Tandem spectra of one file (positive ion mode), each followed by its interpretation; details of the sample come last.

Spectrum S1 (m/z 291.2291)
291.230 100 precursor
147.117 23 C11H15+
107.086 22 C8H11+
109.102 21 C8H13+
81.070 21 C6H9+
119.086 20 C9H11+
95.086 19 C7H11+
121.101 19 C9H13+
105.070 16 C8H9+
93.070 15 C7H9+
123.081 14 C8H11O+
133.101 14 C10H13+
91.054 13 C7H7+
149.096 8
135.117 8 C10H15+
123.117 7 C9H15+
159.117 7
145.101 7
Identity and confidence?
Ion formula probably C17H32NaO2+. This ion alone may not settle the call. RT = 10.5 min

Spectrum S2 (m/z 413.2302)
381.204 100 C22H30NaO4+ (CH4O lost)
413.229 96 precursor
289.104 31 C14H18NaO5+
273.110 30 C14H18NaO4+
304.128 11 C15H21NaO5+•
261.110 3
245.079 3
366.180 3
260.103 3
383.219 3
351.193 2
Which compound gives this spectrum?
Likely formula C23H34O5 ([M+Na]+, ion C23H34NaO5+). RT = 10.7 min

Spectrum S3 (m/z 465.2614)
311.258 100 C19H35O3+
155.011 54 C3H8O5P+
98.984 23 H4O4P+
83.086 16 C6H11+
447.251 15 C22H40O7P+ (H2O lost)
97.101 14 C7H13+
237.222 8 C16H29O+
121.101 7 C9H13+
81.070 6 C6H9+
135.117 6 C10H15+
137.000 5 C3H6O4P+
111.117 5 C8H15+
95.086 5 C7H11+
129.055 3
93.070 3
447.344 3
107.086 3
219.211 3
Best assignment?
Ion formula probably C22H42O8P+. Class: Glycerophospholipids. RT = 10.6 min

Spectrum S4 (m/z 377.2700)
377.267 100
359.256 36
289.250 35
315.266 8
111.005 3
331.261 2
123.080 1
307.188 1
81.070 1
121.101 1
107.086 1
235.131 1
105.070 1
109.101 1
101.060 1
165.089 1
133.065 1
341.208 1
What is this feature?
Ion formula probably C23H37O4+. A better scan would help confirm this. RT = 10.4 min

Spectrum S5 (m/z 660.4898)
89.060 100 C4H9O2+
133.086 62 C6H13O3+
177.112 18 C8H17O4+
85.101 17 C6H13+
87.044 10 C4H7O2+
117.091 6 C6H13O2+
447.349 5
141.164 4
131.070 4
221.139 4
503.307 4
643.464 3
273.243 3
99.117 2
175.097 2
Identity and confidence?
Tentatively CCCCCCCCCCOCCOCCOCCOCCOCCOCCOCCOCCOCCOCCOCCO or a related isomer (C32H66O12, [M+NH4]+). RT = 10.3 min.
Possible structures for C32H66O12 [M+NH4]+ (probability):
0.60 CCCCCCCCCCOCCOCCOCCOCCOCCOCCOCCOCCOCCOCCOCCO
0.40 none of these

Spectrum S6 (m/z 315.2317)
315.232 100 precursor
117.070 71 C9H9+
131.086 48 C10H11+
283.206 34 C20H27O+ (CH4O lost)
145.101 33 C11H13+
91.054 31 C7H7+
173.133 28 C13H17+
159.117 27 C12H15+
119.086 26 C9H11+
81.070 23 C6H9+
265.195 22 C20H25+ (CH6O2 lost)
93.070 21 C7H9+
105.070 21 C8H9+
143.086 18 C11H11+
185.133 18 C14H17+
129.070 18 C10H9+
133.101 17 C10H13+
199.148 17 C15H19+
Which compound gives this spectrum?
Tentatively the lipid FA 20:5;O methyl ester (C21H32O3, [M+H-H2O]+). RT = 10.7 min

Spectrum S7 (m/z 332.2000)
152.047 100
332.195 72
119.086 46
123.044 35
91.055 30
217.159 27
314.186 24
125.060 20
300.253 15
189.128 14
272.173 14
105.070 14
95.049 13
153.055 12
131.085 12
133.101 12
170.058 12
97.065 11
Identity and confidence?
Low-mass fragments fit 133.101 C10H13+, 131.085 C10H11+, 125.060 C7H9O2+, 123.044 C7H7O2+, 119.086 C9H11+, 105.070 C8H9+, 97.065 C6H9O+, 95.049 C6H7O+, 91.055 C7H7+. Commonly read as 91.055 (benzyl or tropylium), though other structures fit. Candidate ion formulas, none certain: C15H30N3O3S+ (76% of fragment height). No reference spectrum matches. RT = 10.4 min

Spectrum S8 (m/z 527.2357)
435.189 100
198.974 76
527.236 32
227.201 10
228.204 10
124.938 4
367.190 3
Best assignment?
Candidate ion formulas, none certain: C26H36N2NaO8+ (85% of fragment height); C23H35N4O10+ (85% of fragment height); C24H39N4O5S2+ (85% of fragment height). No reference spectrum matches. RT = 10.6 min

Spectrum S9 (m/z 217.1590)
80.948 100
217.159 66 precursor
119.086 35 C9H11+ (C6H10O lost)
91.054 33 C7H7+
81.070 32 C6H9+
199.148 29 C15H19+ (H2O lost)
143.086 27 C11H11+ (C4H10O lost)
90.977 25
133.101 25 C10H13+ (C5H8O lost)
105.070 25 C8H9+
157.101 25 C12H13+ (C3H8O lost)
79.055 24 C6H7+
129.070 24 C10H9+ (C5H12O lost)
93.070 22 C7H9+
131.085 20 C10H11+ (C5H10O lost)
109.101 19 C8H13+
161.096 16 C11H13O+ (C4H8 lost)
121.101 16 C9H13+ (C6H8O lost)
What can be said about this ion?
The ion is C15H21O+. RT = 10.6 min

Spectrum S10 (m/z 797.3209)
797.321 100 precursor
281.099 46 C12H18NaO6+
195.063 26 C8H12NaO4+
367.137 24 C16H24NaO8+
453.173 17 C20H30NaO10+
539.212 9
625.245 5 C28H42NaO14+
711.279 4
What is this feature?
Likely formula C36H54O18 ([M+Na]+, ion C36H54NaO18+). RT = 10.4 min.
Possible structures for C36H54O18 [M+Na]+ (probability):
0.18 CC1CC(=O)OC(C)CC(=O)OC(C)CC(=O)OC(C)CC(=O)OC(C)CC(=O)OC(C)CC(=O)OC(C)CC(=O)OC(C)CC(=O)OC(C)CC(=O)O1 (in silico)
0.82 none of these

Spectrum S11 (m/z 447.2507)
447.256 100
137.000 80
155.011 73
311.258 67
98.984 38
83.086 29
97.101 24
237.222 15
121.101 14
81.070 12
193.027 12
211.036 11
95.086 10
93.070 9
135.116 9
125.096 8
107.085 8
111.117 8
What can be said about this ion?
Low-mass fragments fit 135.116 C10H15+, 125.096 C8H13O+, 121.101 C9H13+, 111.117 C8H15+, 107.085 C8H11+, 97.101 C7H13+, 95.086 C7H11+, 93.070 C7H9+, 83.086 C6H11+, 81.070 C6H9+. Candidate ion formulas, none certain: C22H40O7P+ (100% of fragment height). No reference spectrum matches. RT = 10.6 min

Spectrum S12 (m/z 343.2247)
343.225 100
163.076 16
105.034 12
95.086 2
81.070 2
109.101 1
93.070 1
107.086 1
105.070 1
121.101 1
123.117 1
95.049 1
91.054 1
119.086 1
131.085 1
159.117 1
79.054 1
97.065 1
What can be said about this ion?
Low-mass fragments fit 159.117 C12H15+, 131.085 C10H11+, 123.117 C9H15+, 121.101 C9H13+, 119.086 C9H11+, 109.101 C8H13+, 107.086 C8H11+, 105.070 C8H9+, 97.065 C6H9O+, 95.086 C7H11+, 95.049 C6H7O+, 93.070 C7H9+, 91.054 C7H7+, 81.070 C6H9+, 79.054 C6H7+. Candidate ion formulas, none certain: C20H32NaO3+ (100% of fragment height). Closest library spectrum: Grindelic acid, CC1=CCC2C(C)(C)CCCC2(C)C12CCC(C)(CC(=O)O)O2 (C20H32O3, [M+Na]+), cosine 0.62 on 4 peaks; too weak to name it. RT = 10.4 min

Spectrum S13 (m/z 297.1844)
297.185 100 precursor
279.232 71
95.086 43 C7H11+
121.101 41 C9H13+
81.070 38 C6H9+
135.117 31 C10H15+
109.101 29 C8H13+
107.086 28 C8H11+
237.164 23 C18H21+ (C2H4O2 lost)
93.070 21 C7H9+
279.175 21 C20H23O+ (H2O lost)
261.165 20 C20H21+ (2 H2O lost)
261.221 20
97.065 20 C6H9O+
133.101 19 C10H13+
183.117 19 C14H15+
169.102 17 C13H13+
91.054 17 C7H7+
What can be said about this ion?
Ion formula probably C20H25O2+. RT = 10.5 min

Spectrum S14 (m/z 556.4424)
89.060 100 C4H9O2+
133.086 73 C6H13O3+
371.228 37 C16H35O9+
177.112 25 C8H17O4+
283.175 6 C12H27O7+
87.044 5 C4H7O2+
221.139 4 C10H21O5+
327.201 4 C14H31O8+
101.060 4
447.348 2
Annotation?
[M+NH4]+ of C28H58O9; probably Octaethylene glycol monododecyl ether, CCCCCCCCCCCCOCCOCCOCCOCCOCCOCCOCCOCCO or a near isomer. Class: Organooxygen compounds. RT = 10.8 min.
Possible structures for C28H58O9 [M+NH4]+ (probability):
0.74 Octaethylene glycol monododecyl ether, CCCCCCCCCCCCOCCOCCOCCOCCOCCOCCOCCOCCO
0.26 none of these

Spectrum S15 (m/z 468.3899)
89.060 100
283.175 58 C12H27O7+
133.086 56
95.086 9 C7H11+
123.117 8 C9H15+
177.112 8
123.081 8 C8H11O+
85.102 7 C6H13+
107.086 7 C8H11+
109.101 7 C8H13+
143.070 6 C7H11O3+
85.065 6 C5H9O+
119.086 6 C9H11+
147.117 6 C11H15+
175.149 5 C13H19+
121.101 5 C9H13+
81.070 5 C6H9+
125.097 4 C8H13O+
What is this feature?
Likely formula C24H50O7 ([M+NH4]+, ion C24H54NO7+). RT = 10.8 min.
Possible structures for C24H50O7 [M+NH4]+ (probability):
0.38 Hexaethylene glycol monododecyl ether, CCCCCCCCCCCCOCCOCCOCCOCCOCCOCCO
0.05 CCCCCCCCCCC(C)OCCOCCOCCOCCOCCOCCO (in silico)
0.57 none of these

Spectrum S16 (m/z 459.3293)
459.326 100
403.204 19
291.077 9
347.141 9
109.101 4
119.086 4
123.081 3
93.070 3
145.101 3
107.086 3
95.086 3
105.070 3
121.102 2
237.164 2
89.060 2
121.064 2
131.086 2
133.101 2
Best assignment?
Low-mass fragments fit 145.101 C11H13+, 133.101 C10H13+, 131.086 C10H11+, 123.081 C8H11O+, 121.102 C9H13+, 119.086 C9H11+, 109.101 C8H13+, 107.086 C8H11+, 105.070 C8H9+, 95.086 C7H11+, 93.070 C7H9+, 89.060 C4H9O2+. No confident formula. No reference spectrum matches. RT = 10.7 min

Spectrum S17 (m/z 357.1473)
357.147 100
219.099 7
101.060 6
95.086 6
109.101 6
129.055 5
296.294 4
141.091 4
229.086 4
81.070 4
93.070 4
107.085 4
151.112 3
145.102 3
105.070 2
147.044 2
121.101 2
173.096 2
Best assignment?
Low-mass fragments fit 151.112 C10H15O+, 141.091 C8H13O2+, 129.055 C6H9O3+, 121.101 C9H13+, 109.101 C8H13+, 107.085 C8H11+, 105.070 C8H9+, 101.060 C5H9O2+, 95.086 C7H11+, 93.070 C7H9+, 81.070 C6H9+. No confident formula. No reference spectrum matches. RT = 10.6 min

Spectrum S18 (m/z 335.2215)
303.232 100
125.060 39 C7H9O2+
89.060 24
111.044 21 C6H7O2+
153.055 19 C8H9O3+
275.237 19
335.219 16 precursor
163.112 15 C11H15O+
143.070 14 C7H11O3+
133.086 13
97.065 13 C6H9O+
195.123 13
147.117 11 C11H15+
135.117 10 C10H15+
107.086 9 C8H11+
151.112 9 C10H15O+
121.101 8 C9H13+
187.149 8 C14H19+
Annotation?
The ion is C20H31O4+. RT = 10.3 min

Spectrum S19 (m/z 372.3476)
283.263 100 C18H35O2+ (C4H11NO lost)
372.348 23 precursor
95.086 2
What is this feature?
Tentatively 2-hexadecanoyloxyethyl-(2-hydroxyethyl)-dimethylazanium, CCCCCCCCCCCCCCCC(=O)OCC[N+](C)(C)CCO or a related isomer (C22H46NO3, [M]+). RT = 10.6 min.
Possible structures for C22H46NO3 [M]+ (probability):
0.68 2-hexadecanoyloxyethyl-(2-hydroxyethyl)-dimethylazanium, CCCCCCCCCCCCCCCC(=O)OCC[N+](C)(C)CCO
0.32 none of these

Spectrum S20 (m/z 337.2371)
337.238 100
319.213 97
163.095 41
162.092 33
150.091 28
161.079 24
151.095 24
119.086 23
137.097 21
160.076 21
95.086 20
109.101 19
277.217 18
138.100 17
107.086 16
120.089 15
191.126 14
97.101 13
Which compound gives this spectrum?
Ion formula probably C20H33O4+. RT = 10.7 min

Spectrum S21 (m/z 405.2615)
405.261 100 precursor
341.209 36
369.204 33
373.236 18 C21H34NaO4+ (CH4O lost)
123.081 9 C8H11O+
109.101 8 C8H13+
119.086 6 C9H11+
91.055 6 C7H7+
387.250 6 C22H36NaO4+ (H2O lost)
145.101 6 C11H13+
93.070 5 C7H9+
167.086 3 C13H11+
135.117 3 C10H15+
209.115 3 C10H18NaO3+
107.086 3 C8H11+
149.096 3 C10H13O+
137.096 3 C9H13O+
105.070 3 C8H9+
Which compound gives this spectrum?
Likely formula C22H38O5 ([M+Na]+, ion C22H38NaO5+). RT = 10.6 min

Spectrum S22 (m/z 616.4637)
89.060 100 C4H9O2+
133.086 66 C6H13O3+
177.112 23 C8H17O4+
85.101 20 C6H13+
117.092 10 C6H13O2+
87.044 10 C4H7O2+
459.281 8 C20H43O11+
131.071 6 C6H11O3+
447.349 5
599.438 5 C30H63O11+ (NH3 lost)
221.139 5 C10H21O5+
141.164 3
115.076 2
83.086 2
Identity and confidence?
Tentatively CCCCCCCCCCOCCOCCOCCOCCOCCOCCOCCOCCOCCOCCO or a related isomer (C30H62O11, [M+NH4]+). RT = 10.3 min.
Possible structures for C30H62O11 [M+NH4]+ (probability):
0.60 CCCCCCCCCCOCCOCCOCCOCCOCCOCCOCCOCCOCCOCCO
0.40 none of these

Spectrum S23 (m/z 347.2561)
347.257 100 precursor
125.060 37 C7H9O2+
111.044 20 C6H7O2+
97.065 19 C6H9O+
91.054 18 C7H7+
79.054 17 C6H7+
119.086 16 C9H11+
105.070 16 C8H9+
107.049 16 C7H7O+
93.070 15 C7H9+
81.070 14 C6H9+
147.117 13 C11H15+
153.055 12 C8H9O3+
121.101 11 C9H13+
143.071 10 C7H11O3+
117.070 10 C9H9+
185.133 10 C14H17+
143.086 10 C11H11+
What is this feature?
Ion formula probably C22H35O3+. RT = 10.3 min

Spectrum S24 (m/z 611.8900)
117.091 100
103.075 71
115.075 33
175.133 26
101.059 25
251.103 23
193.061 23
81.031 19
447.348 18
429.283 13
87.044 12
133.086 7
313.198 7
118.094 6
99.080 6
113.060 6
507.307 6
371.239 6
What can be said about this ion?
Low-mass fragments fit 133.086 C6H13O3+, 117.091 C6H13O2+, 115.075 C6H11O2+, 113.060 C6H9O2+, 103.075 C5H11O2+, 101.059 C5H9O2+, 99.080 C6H11O+, 87.044 C4H7O2+. No confident formula. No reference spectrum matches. RT = 10.6 min

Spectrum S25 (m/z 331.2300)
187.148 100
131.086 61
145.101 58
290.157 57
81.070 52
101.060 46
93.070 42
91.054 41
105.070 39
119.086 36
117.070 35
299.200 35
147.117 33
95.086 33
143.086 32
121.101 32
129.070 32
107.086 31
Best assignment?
Low-mass fragments fit 131.086 C10H11+, 129.070 C10H9+, 121.101 C9H13+, 119.086 C9H11+, 117.070 C9H9+, 107.086 C8H11+, 105.070 C8H9+, 101.060 C5H9O2+, 95.086 C7H11+, 93.070 C7H9+, 91.054 C7H7+, 81.070 C6H9+. Commonly read as 91.054 (benzyl or tropylium), though other structures fit. Candidate ion formulas, none certain: C18H35O3S+ (82% of fragment height). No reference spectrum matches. RT = 10.2 min

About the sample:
Sample origin: Pseudo-nitzschia hasleana
Mass spectrometer: Q-Exactive
This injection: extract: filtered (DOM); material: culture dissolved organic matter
Title: Pseudonitzschia Metabolomes
Repository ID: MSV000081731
